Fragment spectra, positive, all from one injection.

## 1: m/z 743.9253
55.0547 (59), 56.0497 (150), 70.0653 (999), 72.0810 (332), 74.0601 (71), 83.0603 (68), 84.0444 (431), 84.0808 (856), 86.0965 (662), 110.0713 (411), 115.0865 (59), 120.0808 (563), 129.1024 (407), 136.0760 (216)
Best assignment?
Small ions: 86.0965 C5H12N+, 84.0808 C5H10N+, 70.0653 C4H8N+. Commonly read as 86.0965 (leucine or isoleucine immonium), 84.0808 (lysine or pipecolate immonium), 70.0653 (proline immonium), though other structures fit. Retention time: 6.1 min.

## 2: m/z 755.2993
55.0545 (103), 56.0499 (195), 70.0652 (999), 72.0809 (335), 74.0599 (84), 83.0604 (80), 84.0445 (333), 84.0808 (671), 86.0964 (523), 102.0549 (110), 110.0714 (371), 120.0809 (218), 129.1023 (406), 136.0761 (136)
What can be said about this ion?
Small ions: 86.0964 C5H12N+, 84.0808 C5H10N+, 70.0652 C4H8N+. Commonly read as 86.0964 (leucine or isoleucine immonium), 84.0808 (lysine or pipecolate immonium), 70.0652 (proline immonium), though other structures fit. Tentative formulas, best first: C33H47N4O16+, score 0.09. Retention time: 6.1 min.

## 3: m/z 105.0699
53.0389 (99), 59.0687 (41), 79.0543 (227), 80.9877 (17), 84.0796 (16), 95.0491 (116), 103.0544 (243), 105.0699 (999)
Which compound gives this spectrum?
Assigned ions: 79.0543 C6H7+, 53.0389 C4H5+. Ion formula C8H9+; adduct and structure open. Retention time: 6.2 min.

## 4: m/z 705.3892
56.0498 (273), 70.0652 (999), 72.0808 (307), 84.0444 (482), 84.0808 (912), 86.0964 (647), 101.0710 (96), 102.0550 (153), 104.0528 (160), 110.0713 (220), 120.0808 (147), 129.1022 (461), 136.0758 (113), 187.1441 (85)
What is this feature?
Small ions: 86.0964 C5H12N+, 84.0808 C5H10N+, 70.0652 C4H8N+. Commonly read as 86.0964 (leucine or isoleucine immonium), 84.0808 (lysine or pipecolate immonium), 70.0652 (proline immonium), though other structures fit. Retention time: 6.2 min.

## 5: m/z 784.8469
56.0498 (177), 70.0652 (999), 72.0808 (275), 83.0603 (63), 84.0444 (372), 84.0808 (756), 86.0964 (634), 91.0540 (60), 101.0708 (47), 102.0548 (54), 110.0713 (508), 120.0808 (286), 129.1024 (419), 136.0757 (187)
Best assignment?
Small ions: 86.0964 C5H12N+, 84.0808 C5H10N+, 70.0652 C4H8N+. Commonly read as 86.0964 (leucine or isoleucine immonium), 84.0808 (lysine or pipecolate immonium), 70.0652 (proline immonium), though other structures fit. Retention time: 6.2 min.

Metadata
Acquired on: Q Exactive
Method: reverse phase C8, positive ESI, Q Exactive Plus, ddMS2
Run type: blank
Study: Mice GIMap Large-Intestine Positive
MassIVE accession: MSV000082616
